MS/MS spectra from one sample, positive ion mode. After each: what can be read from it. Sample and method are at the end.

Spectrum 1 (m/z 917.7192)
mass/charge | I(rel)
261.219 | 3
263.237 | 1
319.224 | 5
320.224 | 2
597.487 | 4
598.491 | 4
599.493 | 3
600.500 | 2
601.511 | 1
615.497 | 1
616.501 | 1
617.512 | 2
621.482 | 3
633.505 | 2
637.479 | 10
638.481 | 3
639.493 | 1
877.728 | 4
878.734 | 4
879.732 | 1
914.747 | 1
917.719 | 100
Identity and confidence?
Best ion formula, uncertain: C57H98NaO7+. Eluted at 10.5 min.
Assigned peaks: 877.728 C57H97O6+ (loss of HNaO) | 601.511 C37H70NaO4+ | 597.487 C39H65O4+ | 263.237 C18H31O+ | 261.219 C18H29O+

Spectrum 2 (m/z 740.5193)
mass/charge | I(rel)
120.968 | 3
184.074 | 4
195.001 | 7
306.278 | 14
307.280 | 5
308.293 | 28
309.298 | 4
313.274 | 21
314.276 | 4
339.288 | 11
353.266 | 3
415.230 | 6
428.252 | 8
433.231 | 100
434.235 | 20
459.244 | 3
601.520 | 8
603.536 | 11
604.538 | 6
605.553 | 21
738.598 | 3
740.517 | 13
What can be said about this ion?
Best ion formula, uncertain: C39H76NNaO8P+. Eluted at 10.1 min.
Structure candidates for C39H76NO8P [M+Na]+, most likely first: CCCCCCC=CCCCCCCCCCC(=O)NCCOP(=O)(O)OCC(O)COC(=O)CCCCCCCCCCCCCCC (30%) | other (70%)
Assigned peaks: 740.517 precursor | 339.288 C21H39O3+ | 313.274 C19H37O3+ | 308.293 C20H38NO+ | 306.278 C20H36NO+ | 195.001 C3H9NaO6P+ | 184.074 C12H10NO+

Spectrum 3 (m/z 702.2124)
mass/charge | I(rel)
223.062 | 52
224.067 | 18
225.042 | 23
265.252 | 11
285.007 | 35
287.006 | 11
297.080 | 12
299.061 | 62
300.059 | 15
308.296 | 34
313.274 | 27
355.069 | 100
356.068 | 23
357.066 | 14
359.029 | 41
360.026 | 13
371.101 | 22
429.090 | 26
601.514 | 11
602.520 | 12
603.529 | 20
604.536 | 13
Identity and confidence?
Likely siloxane background ion. Eluted at 10.0 min.

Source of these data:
Source given for the study: food metagenome
Instrument: maXis
Study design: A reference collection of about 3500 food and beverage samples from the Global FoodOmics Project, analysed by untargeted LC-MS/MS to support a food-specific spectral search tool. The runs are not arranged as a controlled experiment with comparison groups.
Extract: ethanol
Method: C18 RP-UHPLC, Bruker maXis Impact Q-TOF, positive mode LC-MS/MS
Material: food and beverage
Dataset: Global Foodomics dataset 3500
Tags: food
